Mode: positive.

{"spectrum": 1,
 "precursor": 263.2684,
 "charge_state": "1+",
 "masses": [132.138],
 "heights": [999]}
Tentative composition C14H35N2O2+. Confidence 0.74. RT 1513 s.
Peak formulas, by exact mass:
- 132.138: C7H18NO+

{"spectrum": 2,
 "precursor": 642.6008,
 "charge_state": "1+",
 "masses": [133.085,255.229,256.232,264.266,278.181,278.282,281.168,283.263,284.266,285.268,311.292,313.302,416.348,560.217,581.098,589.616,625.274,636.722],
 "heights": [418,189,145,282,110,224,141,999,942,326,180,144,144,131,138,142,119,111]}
Tentative composition C39H80NO5+. A better scan would help confirm this. RT 1505 s.

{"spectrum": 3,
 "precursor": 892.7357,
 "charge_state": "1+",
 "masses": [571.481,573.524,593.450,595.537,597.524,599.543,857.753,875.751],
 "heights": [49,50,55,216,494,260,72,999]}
Tentative composition C57H98NO6+. A better scan would help confirm this. Some main peaks are unassigned, so the spectrum may be mixed. RT 1571 s.

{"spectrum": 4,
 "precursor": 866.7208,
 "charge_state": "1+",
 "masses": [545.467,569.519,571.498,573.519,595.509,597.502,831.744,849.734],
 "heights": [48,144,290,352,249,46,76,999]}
Tentative composition C55H96NO6+. RT 1563 s.

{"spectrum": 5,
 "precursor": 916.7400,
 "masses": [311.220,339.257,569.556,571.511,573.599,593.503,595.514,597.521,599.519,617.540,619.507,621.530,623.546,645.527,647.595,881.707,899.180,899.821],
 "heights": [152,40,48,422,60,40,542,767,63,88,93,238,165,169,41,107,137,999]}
Tentative composition C59H98NO6+. A better scan would help confirm this. Confidence 0.74. RT 1569 s.
Peak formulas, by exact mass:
- 311.220: C18H31O4+
- 571.511: C41H65N+•
- 597.521: C40H69O3+
- 599.519: C43H67O+
- 619.507: C42H67O3+
- 621.530: C38H71NO5+•
- 647.595: C42H79O4+

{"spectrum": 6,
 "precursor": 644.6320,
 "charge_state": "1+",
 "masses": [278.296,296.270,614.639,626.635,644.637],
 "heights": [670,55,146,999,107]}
Composition C43H82NO2+; not identified further. A better scan would help confirm this. Some main peaks are unassigned, so the spectrum may be mixed. RT 1485 s.

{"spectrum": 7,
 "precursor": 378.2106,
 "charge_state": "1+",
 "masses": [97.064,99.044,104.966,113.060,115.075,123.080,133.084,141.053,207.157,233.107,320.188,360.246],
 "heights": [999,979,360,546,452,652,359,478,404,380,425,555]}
Likely formula C17H28O8 ([M+NH4]+, ion C17H32NO8+). A better scan would help confirm this. Confidence 0.70. RT 1543 s.
Peak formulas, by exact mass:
- 97.064: C6H9O+
- 99.044: C5H7O2+
- 113.060: C6H9O2+
- 115.075: C6H11O2+
- 123.080: C8H11O+

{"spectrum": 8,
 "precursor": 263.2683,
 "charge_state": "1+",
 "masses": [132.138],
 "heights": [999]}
Tentative composition C14H35N2O2+. Confidence 0.74. RT 1526 s.
Peak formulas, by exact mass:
- 132.138: C7H18NO+

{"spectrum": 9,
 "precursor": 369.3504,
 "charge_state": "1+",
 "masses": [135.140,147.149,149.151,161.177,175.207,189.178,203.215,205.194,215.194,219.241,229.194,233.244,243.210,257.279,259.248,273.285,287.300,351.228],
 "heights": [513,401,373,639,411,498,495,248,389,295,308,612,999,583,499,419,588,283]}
Tentative composition C27H45+. Some main peaks are unassigned, so the spectrum may be mixed. RT 1531 s.

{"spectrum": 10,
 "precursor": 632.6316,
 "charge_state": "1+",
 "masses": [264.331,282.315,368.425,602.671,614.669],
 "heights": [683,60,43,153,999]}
Tentative composition C42H82NO2+. A better scan would help confirm this. Some main peaks are unassigned, so the spectrum may be mixed. RT 1523 s.

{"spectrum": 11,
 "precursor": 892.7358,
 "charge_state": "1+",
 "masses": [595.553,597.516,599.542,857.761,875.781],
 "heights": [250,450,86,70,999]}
Tentative composition C57H98NO6+. Some main peaks are unassigned, so the spectrum may be mixed. RT 1564 s.

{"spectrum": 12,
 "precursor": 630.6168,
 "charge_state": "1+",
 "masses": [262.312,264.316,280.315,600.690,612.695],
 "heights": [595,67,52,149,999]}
Composition C42H80NO2+; not identified further. A better scan would help confirm this. Some main peaks are unassigned, so the spectrum may be mixed. RT 1478 s.

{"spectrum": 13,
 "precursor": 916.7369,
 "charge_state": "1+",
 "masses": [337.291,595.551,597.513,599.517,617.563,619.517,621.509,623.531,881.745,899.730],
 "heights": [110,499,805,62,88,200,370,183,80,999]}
Tentative composition C59H98NO6+. Confidence 0.62. RT 1556 s.
Peak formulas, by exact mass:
- 617.563: C44H73O+
- 619.517: C38H69NO5+•
- 621.509: C38H69O6+
- 899.730: C59H97NO5+•

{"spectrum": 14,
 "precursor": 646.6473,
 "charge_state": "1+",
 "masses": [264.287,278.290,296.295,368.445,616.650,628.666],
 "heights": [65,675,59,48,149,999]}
Tentative composition C43H84NO2+. A better scan would help confirm this. Some main peaks are unassigned, so the spectrum may be mixed. RT 1534 s.

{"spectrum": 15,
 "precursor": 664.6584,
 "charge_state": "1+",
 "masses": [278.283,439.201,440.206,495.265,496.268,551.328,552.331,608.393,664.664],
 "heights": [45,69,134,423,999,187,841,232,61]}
Tentative composition C43H86NO3+. Some main peaks are unassigned, so the spectrum may be mixed. RT 1535 s.

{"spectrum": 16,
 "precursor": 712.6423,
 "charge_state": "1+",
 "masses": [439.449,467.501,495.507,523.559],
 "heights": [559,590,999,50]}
Tentative composition C43H86NO6+. A better scan would help confirm this. RT 1559 s.

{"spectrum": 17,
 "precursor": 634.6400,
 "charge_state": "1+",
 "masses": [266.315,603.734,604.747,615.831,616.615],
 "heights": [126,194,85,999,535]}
Likely inorganic or metal-containing ion. Confidence 0.65. RT 1520 s.

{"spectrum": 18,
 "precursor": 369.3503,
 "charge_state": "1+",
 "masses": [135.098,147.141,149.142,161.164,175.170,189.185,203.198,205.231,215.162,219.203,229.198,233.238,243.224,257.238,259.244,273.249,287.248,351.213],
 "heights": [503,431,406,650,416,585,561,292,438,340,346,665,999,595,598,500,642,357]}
Composition C27H45+; not identified further. A better scan would help confirm this. Some main peaks are unassigned, so the spectrum may be mixed. RT 1557 s.

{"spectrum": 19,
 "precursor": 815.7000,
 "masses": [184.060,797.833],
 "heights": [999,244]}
Tentative composition C47H96N2O6P+. A better scan would help confirm this. RT 1479 s.

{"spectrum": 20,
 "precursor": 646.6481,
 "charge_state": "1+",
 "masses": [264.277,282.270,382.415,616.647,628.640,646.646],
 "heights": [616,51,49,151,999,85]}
Probably Cer 43:1;O2, C43H85NO3, as [M+H-H2O]+. Confidence 0.81. RT 1547 s.
Peak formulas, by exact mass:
- 628.640: C43H82NO+
- 646.646: precursor

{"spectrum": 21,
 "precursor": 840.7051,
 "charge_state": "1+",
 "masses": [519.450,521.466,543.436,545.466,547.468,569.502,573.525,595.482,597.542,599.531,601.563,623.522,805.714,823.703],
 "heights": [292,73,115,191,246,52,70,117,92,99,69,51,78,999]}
Tentative composition C53H94NO6+. A better scan would help confirm this. Confidence 0.78. RT 1565 s.
Peak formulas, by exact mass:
- 597.542: C37H73O5+
- 623.522: C38H71O6+
- 823.703: C53H93NO5+•

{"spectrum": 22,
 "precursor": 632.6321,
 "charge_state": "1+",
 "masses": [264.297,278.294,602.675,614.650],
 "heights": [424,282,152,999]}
Tentative composition C42H82NO2+. A better scan would help confirm this. Some main peaks are unassigned, so the spectrum may be mixed. RT 1512 s.

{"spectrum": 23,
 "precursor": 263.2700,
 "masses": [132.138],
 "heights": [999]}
Tentative composition C14H35N2O2+. Confidence 0.74. RT 1538 s.
Peak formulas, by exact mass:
- 132.138: C7H18NO+

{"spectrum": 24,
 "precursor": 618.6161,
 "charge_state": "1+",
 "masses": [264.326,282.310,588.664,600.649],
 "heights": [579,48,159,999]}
Tentative composition C41H80NO2+. A better scan would help confirm this. Some main peaks are unassigned, so the spectrum may be mixed. RT 1500 s.

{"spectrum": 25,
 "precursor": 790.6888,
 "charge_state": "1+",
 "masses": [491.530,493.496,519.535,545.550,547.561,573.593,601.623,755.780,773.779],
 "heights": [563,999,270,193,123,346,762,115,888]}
Composition C49H92NO6+; not identified further. A better scan would help confirm this. RT 1568 s.

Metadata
Organism: Homo sapiens
Acquired on: LTQ Velos ETD
Study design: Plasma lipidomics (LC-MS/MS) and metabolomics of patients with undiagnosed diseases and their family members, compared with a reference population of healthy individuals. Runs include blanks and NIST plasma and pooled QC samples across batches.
Material: blood plasma
Method: LC-MS/MS lipidomics, positive mode
Dataset: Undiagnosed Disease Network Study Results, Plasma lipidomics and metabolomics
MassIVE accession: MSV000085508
